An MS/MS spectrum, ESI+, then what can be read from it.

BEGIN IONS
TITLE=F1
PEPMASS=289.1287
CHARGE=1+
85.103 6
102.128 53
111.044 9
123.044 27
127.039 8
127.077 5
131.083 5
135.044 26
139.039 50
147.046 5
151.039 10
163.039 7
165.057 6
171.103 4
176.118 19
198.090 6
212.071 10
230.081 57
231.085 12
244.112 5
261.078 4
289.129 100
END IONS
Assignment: Ion formula C14H17N4O3+; adduct and structure open. This scan alone may not settle the call. Retention time: 0.8 min.
Annotated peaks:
m/z 289.129 precursor
m/z 230.081 C13H12NO3+
m/z 212.071 C13H10NO2+
m/z 198.090 C11H10N4+•
m/z 176.118 C10H14N3+
m/z 165.057 C12H7N+•
m/z 163.039 C9H7O3+
m/z 151.039 C8H7O3+
m/z 139.039 C7H7O3+
m/z 135.044 C8H7O2+
m/z 127.039 C6H7O3+
m/z 123.044 C7H7O2+
m/z 111.044 C6H7O2+

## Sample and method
Listed for the study as a whole: Homo sapiens, environmental samples
Instrument: Orbitrap (Q-Exactive)
Study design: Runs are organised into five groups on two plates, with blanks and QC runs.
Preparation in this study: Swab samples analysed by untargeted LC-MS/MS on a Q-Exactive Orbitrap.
This injection: material: swab
